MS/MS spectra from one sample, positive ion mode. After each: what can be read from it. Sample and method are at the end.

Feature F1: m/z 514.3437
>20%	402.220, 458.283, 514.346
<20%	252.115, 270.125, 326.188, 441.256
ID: Losses from the precursor: C4H8 to 458.283. Tentative formulas, best first: C31H49NO3P+ (score 0.20, explains 100%). Retention 2301 s.

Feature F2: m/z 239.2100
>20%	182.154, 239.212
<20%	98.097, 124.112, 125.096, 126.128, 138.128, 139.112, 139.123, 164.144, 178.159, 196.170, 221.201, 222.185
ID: Fragment formulas: 222.185 C14H24NO+, 221.201 C14H25N2+, 196.170 C12H22NO+, 182.154 C11H20NO+. Likely formula C14H26N2O ([M+H]+, ion C14H27N2O+). Confidence 0.71. Retention 2302 s.

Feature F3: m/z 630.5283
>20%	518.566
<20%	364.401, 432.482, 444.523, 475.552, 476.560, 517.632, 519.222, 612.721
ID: Reads as inorganic or metal-containing ion. Confidence 0.80. Retention 2310 s.

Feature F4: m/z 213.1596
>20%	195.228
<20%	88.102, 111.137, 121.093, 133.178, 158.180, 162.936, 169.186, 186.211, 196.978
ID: Composition C11H21N2O2+; not identified further. A better scan would help confirm this. Some main peaks are unassigned, so the spectrum may be mixed. Retention 2311 s.

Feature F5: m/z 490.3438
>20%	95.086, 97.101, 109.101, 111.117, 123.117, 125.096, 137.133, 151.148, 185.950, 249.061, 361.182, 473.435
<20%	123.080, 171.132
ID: Small ions: 123.117 C9H15+, 109.101 C8H13+, 95.086 C7H11+. Retention 2325 s.

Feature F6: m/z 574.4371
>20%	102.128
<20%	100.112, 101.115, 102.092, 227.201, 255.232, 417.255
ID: Small ions: 102.128 C6H16N+, 102.092 C5H12NO+, 100.112 C6H14N+. Tentative formulas, best first: C35H61NO3P+ (score 0.14, explains 75%). Retention 2325 s.

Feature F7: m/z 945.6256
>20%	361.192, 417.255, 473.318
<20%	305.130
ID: Main product ions: 417.255 C25H38O3P+, 361.192 C21H30O3P+, 305.130 C17H22O3P+. Ion formula probably C58H91O6P2+. Confidence 0.65. Retention 2329 s.
Chance of each structure for C29H45O3P [2M+H]+: bis(2,4-ditert-butylphenyl) methyl phosphite, COP(Oc1ccc(C(C)(C)C)cc1C(C)(C)C)Oc1ccc(C(C)(C)C)cc1C(C)(C)C: 0.29 | CC(C)(C)c1ccc(OP(C)(=O)Oc2ccc(C(C)(C)C)cc2C(C)(C)C)c(C(C)(C)C)c1: 0.11 | other: 0.60

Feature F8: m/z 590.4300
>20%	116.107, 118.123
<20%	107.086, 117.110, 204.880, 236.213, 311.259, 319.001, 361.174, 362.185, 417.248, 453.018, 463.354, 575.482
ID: Small ions: 118.123 C6H16NO+, 116.107 C6H14NO+. Tentative formulas, best first: C37H56N3O3+ (score 0.11, explains 56%). Retention 2330 s.

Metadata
Organism: Homo sapiens
Mass spectrometer: LTQ Orbitrap Velos
Treatment: icMERS-CoV infection
Material: primary human airway epithelial cells
Method: lipidomics LC-MS/MS positive mode, HSS T3 column, LTQ Orbitrap Velos
Time: 12 h
Title: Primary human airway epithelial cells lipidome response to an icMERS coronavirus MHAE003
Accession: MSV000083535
